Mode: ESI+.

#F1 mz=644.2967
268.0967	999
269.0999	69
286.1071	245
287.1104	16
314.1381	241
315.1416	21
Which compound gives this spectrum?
Candidate ion formulas, none certain: C36H42N3O8+ 0.10. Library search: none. Elutes at 226 s.

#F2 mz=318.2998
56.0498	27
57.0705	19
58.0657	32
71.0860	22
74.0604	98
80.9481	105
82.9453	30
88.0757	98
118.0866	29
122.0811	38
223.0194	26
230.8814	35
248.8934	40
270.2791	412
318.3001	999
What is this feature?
Tentatively N,N-bis(2-hydroxyethyl)tetradecan-1-amine oxide, CCCCCCCCCCCCCC[N+]([O-])(CCO)CCO or a related isomer (C18H39NO3, [M+H]+). Likely class: Organonitrogen compounds. Elutes at 238 s.
Fragment ions: m/z 56.0498 C3H6N+; m/z 57.0705 C4H9+; m/z 58.0657 C3H8N+; m/z 71.0860 C5H11+; m/z 74.0604 C3H8NO+; m/z 88.0757 C4H10NO+; m/z 118.0866 C5H12NO2+; m/z 122.0811 C4H12NO3+; m/z 270.2791 C17H36NO+ (CH4O2 lost); m/z 318.3001 precursor
Candidates for C18H39NO3 [M+H]+, with the chance of each: N,N-bis(2-hydroxyethyl)tetradecan-1-amine oxide, CCCCCCCCCCCCCC[N+]([O-])(CCO)CCO, p=68%; something else, p=32%

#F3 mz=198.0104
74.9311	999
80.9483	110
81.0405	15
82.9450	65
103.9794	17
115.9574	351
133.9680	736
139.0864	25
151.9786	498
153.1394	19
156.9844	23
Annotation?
Likely inorganic or metal-containing ion. Elutes at 236 s.

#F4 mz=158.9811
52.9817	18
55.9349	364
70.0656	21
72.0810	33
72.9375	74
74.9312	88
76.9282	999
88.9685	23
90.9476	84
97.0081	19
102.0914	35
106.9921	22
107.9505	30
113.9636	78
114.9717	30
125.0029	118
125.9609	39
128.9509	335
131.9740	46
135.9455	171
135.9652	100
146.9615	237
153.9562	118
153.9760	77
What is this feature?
Likely inorganic or metal-containing ion. Elutes at 230 s.

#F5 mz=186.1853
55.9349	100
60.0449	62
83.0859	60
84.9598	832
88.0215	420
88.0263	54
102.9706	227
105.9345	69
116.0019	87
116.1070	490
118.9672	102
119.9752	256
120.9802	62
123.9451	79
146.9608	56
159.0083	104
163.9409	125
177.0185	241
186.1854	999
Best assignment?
Likely formula C11H23NO ([M+H]+, ion C11H24NO+). Much of the strong signal is not assigned to this ion. Elutes at 236 s.

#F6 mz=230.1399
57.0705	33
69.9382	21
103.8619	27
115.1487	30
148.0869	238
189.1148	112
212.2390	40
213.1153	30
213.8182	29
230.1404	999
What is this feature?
Composition C12H16N5+; not identified further. This scan alone may not settle the call. Elutes at 234 s.
Fragment ions: m/z 57.0705 C4H9+; m/z 148.0869 C8H10N3+ (C4H6N2 lost); m/z 230.1404 precursor

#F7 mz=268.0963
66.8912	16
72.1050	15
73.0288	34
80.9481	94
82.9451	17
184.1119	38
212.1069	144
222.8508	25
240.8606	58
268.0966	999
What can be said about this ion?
Tentative composition C16H14NO3+. This scan alone may not settle the call. Elutes at 235 s.

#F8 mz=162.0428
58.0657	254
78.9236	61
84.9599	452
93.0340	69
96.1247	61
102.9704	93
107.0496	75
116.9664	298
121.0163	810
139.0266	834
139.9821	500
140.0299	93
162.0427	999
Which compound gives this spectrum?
Losses from the precursor: C3H9N to 102.9704. Low-mass fragments fit 93.0340 C6H5O+, 58.0657 C3H8N+. No formula scored well. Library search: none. Elutes at 222 s.

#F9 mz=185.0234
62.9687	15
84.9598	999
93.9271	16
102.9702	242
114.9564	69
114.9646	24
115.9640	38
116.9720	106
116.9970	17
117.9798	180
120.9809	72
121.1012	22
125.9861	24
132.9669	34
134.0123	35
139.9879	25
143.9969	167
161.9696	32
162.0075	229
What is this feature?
Reads as calcium adduct ion (CaC5H9N2O3+). Elutes at 236 s.

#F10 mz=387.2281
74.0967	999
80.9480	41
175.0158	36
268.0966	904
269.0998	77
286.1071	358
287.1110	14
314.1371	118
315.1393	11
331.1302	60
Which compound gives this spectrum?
Likely formula C22H30N2O4 ([M+H]+, ion C22H31N2O4+). Elutes at 228 s.
Fragment ions: m/z 74.0967 C4H12N+; m/z 286.1071 C16H16NO4+

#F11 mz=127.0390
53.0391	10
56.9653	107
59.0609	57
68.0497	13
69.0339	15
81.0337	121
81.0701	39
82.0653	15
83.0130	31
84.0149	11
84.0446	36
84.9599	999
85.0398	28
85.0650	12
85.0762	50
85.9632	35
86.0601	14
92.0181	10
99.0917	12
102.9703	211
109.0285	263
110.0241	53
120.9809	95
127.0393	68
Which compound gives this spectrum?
Tentative composition C6H7O3+. Much of the strong signal is not assigned to this ion. Elutes at 236 s.

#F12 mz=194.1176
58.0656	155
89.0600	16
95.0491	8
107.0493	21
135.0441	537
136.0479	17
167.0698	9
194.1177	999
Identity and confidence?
Likely formula C11H16NO2 ([M]+, ion C11H16NO2+). Elutes at 232 s.
Fragment ions: m/z 58.0656 C3H8N+; m/z 135.0441 C8H7O2+ (C3H9N lost); m/z 194.1177 precursor
Candidates for C11H16NO2 [M]+, with the chance of each: (4-carboxyphenyl)methyl-trimethylazanium, C[N+](C)(C)Cc1ccc(C(=O)O)cc1, p=57%; (3-carboxyphenyl)methyl-trimethylazanium, C[N+](C)(C)Cc1cccc(C(=O)O)c1, p=6%; something else, p=37%

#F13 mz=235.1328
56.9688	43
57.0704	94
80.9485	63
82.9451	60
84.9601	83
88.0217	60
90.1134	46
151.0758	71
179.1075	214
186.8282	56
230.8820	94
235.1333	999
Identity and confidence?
Tentative composition C14H19O3+. Elutes at 230 s.

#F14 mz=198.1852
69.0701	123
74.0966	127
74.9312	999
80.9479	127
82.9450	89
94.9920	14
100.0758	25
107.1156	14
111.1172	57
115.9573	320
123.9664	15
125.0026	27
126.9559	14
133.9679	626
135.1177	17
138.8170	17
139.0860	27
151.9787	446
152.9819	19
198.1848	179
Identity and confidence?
Composition C12H24NO+; not identified further. This scan alone may not settle the call. Much of the strong signal is not assigned to this ion. Elutes at 233 s.

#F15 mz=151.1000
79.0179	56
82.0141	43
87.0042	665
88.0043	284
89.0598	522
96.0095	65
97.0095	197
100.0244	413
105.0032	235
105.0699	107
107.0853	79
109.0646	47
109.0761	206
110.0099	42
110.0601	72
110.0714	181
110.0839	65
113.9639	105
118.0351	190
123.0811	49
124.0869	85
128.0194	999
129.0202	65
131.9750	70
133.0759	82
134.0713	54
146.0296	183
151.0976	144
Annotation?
Low-mass fragments fit 110.0601 C6H8NO+, 107.0853 C8H11+, 105.0699 C8H9+, 79.0179 C5H3O+. No formula scored well. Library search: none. Elutes at 230 s.

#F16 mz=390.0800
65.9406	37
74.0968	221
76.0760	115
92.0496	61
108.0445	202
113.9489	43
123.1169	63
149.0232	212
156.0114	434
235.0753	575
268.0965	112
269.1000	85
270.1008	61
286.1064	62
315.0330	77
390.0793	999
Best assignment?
Low-mass fragments fit 123.1169 C9H15+, 108.0445 C6H6NO+, 92.0496 C6H6N+, 76.0760 C3H10NO+, 74.0968 C4H12N+. No formula scored well. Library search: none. Elutes at 223 s.

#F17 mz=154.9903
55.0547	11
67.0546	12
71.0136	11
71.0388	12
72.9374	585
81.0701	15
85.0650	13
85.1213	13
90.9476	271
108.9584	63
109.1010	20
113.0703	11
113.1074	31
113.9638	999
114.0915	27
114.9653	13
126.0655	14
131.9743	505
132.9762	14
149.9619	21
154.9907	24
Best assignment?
Likely inorganic or metal-containing ion. Elutes at 228 s.

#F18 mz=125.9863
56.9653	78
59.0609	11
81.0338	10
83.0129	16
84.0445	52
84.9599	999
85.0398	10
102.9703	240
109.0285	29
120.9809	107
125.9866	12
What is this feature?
Reads as calcium adduct ion (CaC3H4NO2+). Elutes at 230 s.

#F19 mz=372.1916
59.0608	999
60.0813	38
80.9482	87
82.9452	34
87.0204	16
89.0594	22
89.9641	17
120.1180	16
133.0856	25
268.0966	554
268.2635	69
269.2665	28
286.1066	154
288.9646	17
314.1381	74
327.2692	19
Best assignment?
Candidate ion formulas, none certain: C20H26N3O4+ 0.81. Top candidate: [M+H]+ of C20H25N3O4. Assuming C20H26N3O4+: fragments: 314.1381 C18H20NO4+, 286.1066 C16H16NO4+, 268.0966 C16H14NO3+, 59.0608 C2H7N2+. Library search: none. Elutes at 228 s.

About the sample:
Acquired on: Q Exactive
Preparation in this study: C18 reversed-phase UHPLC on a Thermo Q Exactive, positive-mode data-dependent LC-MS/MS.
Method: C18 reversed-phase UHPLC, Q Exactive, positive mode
Run type: standard
Material: standard mix
Data set: EMP 500 Metabolomics
Keywords: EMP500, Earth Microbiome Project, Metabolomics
